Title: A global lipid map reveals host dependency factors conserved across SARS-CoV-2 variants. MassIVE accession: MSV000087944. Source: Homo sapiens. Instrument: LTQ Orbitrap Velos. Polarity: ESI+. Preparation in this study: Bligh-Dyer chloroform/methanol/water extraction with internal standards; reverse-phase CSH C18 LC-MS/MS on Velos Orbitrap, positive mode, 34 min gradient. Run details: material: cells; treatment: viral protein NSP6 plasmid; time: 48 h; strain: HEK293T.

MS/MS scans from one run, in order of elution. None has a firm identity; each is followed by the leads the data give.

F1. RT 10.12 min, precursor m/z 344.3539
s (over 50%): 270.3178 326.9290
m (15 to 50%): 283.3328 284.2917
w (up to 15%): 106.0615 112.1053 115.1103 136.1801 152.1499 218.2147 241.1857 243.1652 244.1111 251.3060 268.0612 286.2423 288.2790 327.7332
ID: Best ion formula, uncertain: C21H46NO2+. Much of the strong signal is not assigned to this ion.

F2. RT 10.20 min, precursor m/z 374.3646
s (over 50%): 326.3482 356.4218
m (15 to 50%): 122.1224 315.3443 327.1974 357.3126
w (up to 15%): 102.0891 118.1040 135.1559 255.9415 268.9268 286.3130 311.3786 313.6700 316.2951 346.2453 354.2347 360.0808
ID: Best ion formula, uncertain: C22H48NO3+. Much of the strong signal is not assigned to this ion.

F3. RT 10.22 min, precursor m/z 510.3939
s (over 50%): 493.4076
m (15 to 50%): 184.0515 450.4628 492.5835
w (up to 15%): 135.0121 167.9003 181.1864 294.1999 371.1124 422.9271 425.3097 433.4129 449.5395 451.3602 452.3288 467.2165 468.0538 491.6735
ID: Best ion formula, uncertain: C26H57NO6P+. This scan alone may not settle the call. Much of the strong signal is not assigned to this ion.

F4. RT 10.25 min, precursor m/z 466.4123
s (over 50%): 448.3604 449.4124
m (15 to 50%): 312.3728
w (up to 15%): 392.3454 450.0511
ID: The ion is C25H56NO6+. This scan alone may not settle the call. Much of the strong signal is not assigned to this ion.

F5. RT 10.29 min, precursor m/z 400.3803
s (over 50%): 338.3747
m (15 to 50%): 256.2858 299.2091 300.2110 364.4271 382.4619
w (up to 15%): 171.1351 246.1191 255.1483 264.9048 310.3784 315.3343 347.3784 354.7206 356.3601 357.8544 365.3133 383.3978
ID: Best ion formula, uncertain: C24H50NO3+. Much of the strong signal is not assigned to this ion.

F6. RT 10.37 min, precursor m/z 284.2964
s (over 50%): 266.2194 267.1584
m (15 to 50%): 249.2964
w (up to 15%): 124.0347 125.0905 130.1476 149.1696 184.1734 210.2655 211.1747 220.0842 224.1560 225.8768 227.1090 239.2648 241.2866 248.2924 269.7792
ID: Best ion formula, uncertain: C18H38NO+. Much of the strong signal is not assigned to this ion.

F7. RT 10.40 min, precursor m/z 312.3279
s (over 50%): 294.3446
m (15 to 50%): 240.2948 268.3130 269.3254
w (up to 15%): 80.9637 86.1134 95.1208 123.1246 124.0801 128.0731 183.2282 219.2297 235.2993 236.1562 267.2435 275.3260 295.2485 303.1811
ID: Best ion formula, uncertain: C20H42NO+. This scan alone may not settle the call. Much of the strong signal is not assigned to this ion.

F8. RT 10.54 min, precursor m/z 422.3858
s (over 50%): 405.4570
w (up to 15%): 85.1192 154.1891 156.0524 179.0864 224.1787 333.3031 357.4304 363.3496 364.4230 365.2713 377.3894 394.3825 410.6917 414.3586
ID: Best ion formula, uncertain: C23H52NO5+. This scan alone may not settle the call. Much of the strong signal is not assigned to this ion.
